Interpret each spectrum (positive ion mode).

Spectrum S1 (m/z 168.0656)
168.065	100.0 (C8H10NO3+ precursor)
122.097	31.8
150.055	31.6 (C8H8NO2+ (loss of H2O))
126.055	8.0 (C6H8NO2+ (loss of C2H2O))
122.060	6.6 (C7H8NO+ (loss of CH2O2))
116.966	5.5
139.982	5.4
81.034	3.1 (C5H5O+ (loss of C3H5NO2))
68.050	2.3 (C4H6N+ (loss of C4H4O3))
80.050	2.0 (C5H6N+ (loss of C3H4O3))
140.071	1.9 (C7H10NO2+ (loss of CO))
150.091	1.7
164.174	1.6
69.034	1.5 (C4H5O+ (loss of C4H5NO2))
80.945	1.4
114.979	1.4
144.961	1.3
53.039	1.3 (C4H5+ (loss of C4H5NO3))
Annotation?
C8H10NO3+; most likely C8H9NO3 as [M+H]+. No structure assigned. Estimated probability 0.97. Eluted at 167 s.

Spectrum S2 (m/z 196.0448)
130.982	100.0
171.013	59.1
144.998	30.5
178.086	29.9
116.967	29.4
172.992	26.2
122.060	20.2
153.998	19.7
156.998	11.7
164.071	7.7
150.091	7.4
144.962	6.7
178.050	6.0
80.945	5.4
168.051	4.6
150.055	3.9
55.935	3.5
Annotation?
Precursor loses C3H6 to 153.998. Formula: undetermined. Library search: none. Eluted at 34 s.

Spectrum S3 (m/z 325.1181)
91.055	100.0 (C7H7+)
118.065	18.5 (C8H8N+)
193.101	8.9 (C15H13+ (loss of C3H4N2O4))
182.117	7.6
114.055	7.4 (C5H8NO2+)
179.081	4.2 (C9H11N2O2+ (loss of C9H6O2))
146.060	2.9
292.096	2.8
303.340	2.8
136.075	2.6
279.116	2.2
70.079	2.1
57.066	2.1
183.079	2.1
Annotation?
C18H17N2O4+; most likely C18H16N2O4 as [M+H]+. No structure assigned. Estimated probability 0.70. Eluted at 194 s.

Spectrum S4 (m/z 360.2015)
74.097	100.0 (C4H12N+)
57.071	11.6 (C4H9+)
331.934	7.7
340.329	6.8
184.148	6.5
343.318	6.3
124.978	6.1
291.198	5.9
Best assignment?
Ion formula probably C17H30NO7+. This scan alone may not settle the call. Estimated probability 0.79. Eluted at 29 s.

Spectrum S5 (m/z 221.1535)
91.058	100.0
73.047	50.6
161.133	48.8 (C12H17+ (loss of C2H4O2))
119.086	38.9 (C9H11+ (loss of C5H10O2))
133.101	20.7 (C10H13+ (loss of C4H8O2))
221.154	20.0 (C14H21O2+ precursor)
105.070	18.0 (C8H9+ (loss of C6H12O2))
193.159	15.6 (C13H21O+ (loss of CO))
175.148	14.4 (C13H19+ (loss of CH2O2))
93.070	12.0 (C7H9+ (loss of C7H12O2))
185.132	11.5 (C14H17+ (loss of 2 H2O))
69.070	9.7 (C5H9+ (loss of C9H12O2))
79.055	8.6 (C6H7+ (loss of C8H14O2))
81.070	8.4 (C6H9+ (loss of C8H12O2))
159.117	8.0 (C12H15+ (loss of C2H6O2))
121.065	7.8 (C8H9O+ (loss of C6H12O))
107.086	7.8 (C8H11+ (loss of C6H10O2))
95.085	6.7 (C7H11+ (loss of C7H10O2))
121.101	6.6 (C9H13+ (loss of C5H8O2))
203.143	6.3 (C14H19O+ (loss of H2O))
55.055	5.3 (C4H7+ (loss of C10H14O2))
67.055	5.2 (C5H7+ (loss of C9H14O2))
Annotation?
Ion formula C14H21O2+; adduct and structure open. This scan alone may not settle the call. Estimated probability 0.98. Eluted at 229 s.

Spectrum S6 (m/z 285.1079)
123.055	100.0 (C6H7N2O+ (loss of C6H10O5))
285.108	46.0 (C12H17N2O6+ precursor)
97.029	14.1 (C5H5O2+ (loss of C7H12N2O4))
127.039	4.6 (C6H7O3+ (loss of C6H10N2O3))
69.034	3.9
267.110	3.5
267.100	3.2
178.966	3.2
71.050	2.9
270.976	2.8
106.029	2.6
99.044	2.3
268.977	2.2
Best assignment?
C12H17N2O6+; most likely C12H17N2O6 as [M]+. No structure assigned. Likely class: Organooxygen compounds. Estimated probability 0.77. Eluted at 15 s.
Chance of each structure for C12H17N2O6 [M]+: NC(=O)c1ccc[n+](C2OC(CO)C(O)C(O)C2O)c1 (in silico): 13%; NC(=O)c1ccc[n+](CC2OC(O)C(O)C(O)C2O)c1 (in silico): 6%; not listed: 81%

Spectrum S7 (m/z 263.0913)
81.034	100.0 (C5H5O+ (loss of C9H10O4))
215.070	40.9 (C13H11O3+ (loss of CH4O2))
145.029	18.8 (C9H5O2+ (loss of C5H10O3))
221.101	16.8
171.080	15.8 (C12H11O+ (loss of C2H4O4))
169.065	14.7 (C12H9O+ (loss of C2H6O4))
53.039	13.1 (C4H5+)
91.055	8.8 (C7H7+ (loss of C7H8O5))
245.081	8.7 (C14H13O4+ (loss of H2O))
221.127	8.6
187.075	8.6 (C12H11O2+ (loss of C2H4O3))
217.086	8.3 (C13H13O3+ (loss of CH2O2))
143.086	7.6 (C11H11+ (loss of C3H4O5))
119.049	7.3 (C8H7O+ (loss of C6H8O4))
199.075	6.6 (C13H11O2+ (loss of CH2O2 + H2O))
227.071	5.9 (C14H11O3+ (loss of 2 H2O))
153.070	5.9 (C12H9+ (loss of C2H6O5))
203.082	5.6
171.797	5.6
85.947	5.3
117.070	5.0 (C9H9+ (loss of C5H6O5))
129.070	5.0 (C10H9+ (loss of C4H6O5))
What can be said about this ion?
C14H15O5+; most likely C14H14O5 as [M+H]+. No structure assigned. Estimated probability 0.87. Eluted at 184 s.

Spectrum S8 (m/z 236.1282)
148.112	100.0 (C10H14N+ (loss of C3H4O3))
176.107	31.5 (C11H14NO+ (loss of C2H4O2))
221.002	19.6
82.066	11.7 (C5H8N+ (loss of C8H10O3))
110.060	10.3 (C6H8NO+ (loss of C7H10O2))
152.070	7.7 (C8H10NO2+ (loss of C5H8O))
236.128	6.9 (C13H18NO3+ precursor)
208.133	6.8 (C12H18NO2+ (loss of CO))
127.075	6.7 (C7H11O2+ (loss of C6H7NO))
95.049	4.4 (C6H7O+ (loss of C7H11NO2))
131.086	4.4 (C10H11+ (loss of C3H7NO3))
204.101	4.2
67.055	4.0 (C5H7+ (loss of C8H11NO3))
85.018	3.4
Which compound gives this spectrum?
C13H18NO3+; most likely C13H17NO3 as [M+H]+. No structure assigned. Estimated probability 0.82. Eluted at 216 s.

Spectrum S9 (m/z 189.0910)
91.055	100.0 (C7H7+ (loss of C5H6O2))
168.056	25.1
167.054	11.3
84.030	3.8
150.044	3.7
138.880	3.5
Annotation?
C12H13O2+; most likely C12H12O2 as [M+H]+. No structure assigned. Estimated probability 0.85. Eluted at 211 s.

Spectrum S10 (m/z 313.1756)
168.102	100.0 (C9H14NO2+ (loss of C6H11NO3))
114.055	18.9 (C5H8NO2+ (loss of C10H17NO3))
196.097	10.0 (C10H14NO3+ (loss of C5H11NO2))
130.065	5.1 (C9H8N+ (loss of C6H17NO5))
72.081	3.3
188.070	2.8
146.060	2.4
126.055	2.1
188.046	2.0
Annotation?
C15H25N2O5+; most likely C15H24N2O5 as [M+H]+. No structure assigned. Estimated probability 0.78. Eluted at 211 s.

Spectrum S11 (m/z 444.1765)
309.086	100.0
327.098	43.4 (C17H15N2O5+ (loss of C5H11NO2))
426.166	41.9 (C22H24N3O6+ (loss of H2O))
299.103	29.8 (C16H15N2O4+ (loss of C6H11NO3))
291.076	27.2
223.957	15.8
380.158	15.2 (C18H24N2O7+•)
281.090	13.5 (C13H15NO6+•)
263.082	12.2 (C16H11N2O2+ (loss of C6H15NO5))
227.080	11.7
251.081	11.5 (C15H11N2O2+ (loss of C7H15NO5))
255.076	10.5 (C14H11N2O3+ (loss of C8H15NO4))
398.170	10.3
378.144	9.7
279.076	7.8
354.143	6.4
50.964	6.3
308.142	6.2
225.066	5.9 (C13H9N2O2+)
183.181	5.8
389.711	5.3
85.936	5.0
Identity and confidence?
C22H26N3O7+; most likely C22H25N3O7 as [M+H]+. No structure assigned. Estimated probability 0.97. Eluted at 234 s.

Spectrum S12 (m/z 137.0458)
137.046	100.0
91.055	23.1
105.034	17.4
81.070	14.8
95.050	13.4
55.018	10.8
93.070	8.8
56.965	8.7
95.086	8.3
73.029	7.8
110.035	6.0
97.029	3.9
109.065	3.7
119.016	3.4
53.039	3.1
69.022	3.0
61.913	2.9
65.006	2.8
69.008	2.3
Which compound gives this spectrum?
C5H5N4O+; most likely C5H4N4O as [M+H]+. No structure assigned. Eluted at 20 s.

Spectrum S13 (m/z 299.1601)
114.055	100.0 (C5H8NO2+ (loss of C9H15NO3))
182.118	92.1 (C10H16NO2+ (loss of C4H7NO3))
69.070	15.8 (C5H9+)
210.112	7.7 (C11H16NO3+ (loss of C3H7NO2))
283.029	4.8
285.027	3.3
140.070	3.2
126.055	3.1
Best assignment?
Ion formula probably C14H23N2O5+. Estimated probability 0.66. Eluted at 181 s.

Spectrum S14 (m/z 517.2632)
517.264	100.0 (C24H38N4NaO7+ precursor)
218.824	52.9
307.126	29.9
420.211	26.6 (C19H31N3NaO6+ (loss of C5H7NO))
374.204	25.0
261.120	17.8 (C9H17N4O5+)
303.329	9.4
455.898	6.2
155.873	5.6
77.977	5.3
Which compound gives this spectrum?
C24H38N4NaO7+; most likely C24H38N4O7 as [M+Na]+. No structure assigned. This scan alone may not settle the call. Estimated probability 0.88. Eluted at 206 s.

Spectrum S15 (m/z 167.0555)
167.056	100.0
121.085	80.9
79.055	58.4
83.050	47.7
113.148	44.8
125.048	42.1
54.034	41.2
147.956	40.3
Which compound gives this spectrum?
Ion formula probably C5H11O6+. Another ion of the same compound would help confirm this. Eluted at 214 s.

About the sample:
Listed for the study as a whole: Botrytis cinerea, Bacillus subtilis
MS platform: Q Exactive HF
Sample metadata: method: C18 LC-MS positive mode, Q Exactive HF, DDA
Title: Botrytis-Bacillus - Interaction
Keywords: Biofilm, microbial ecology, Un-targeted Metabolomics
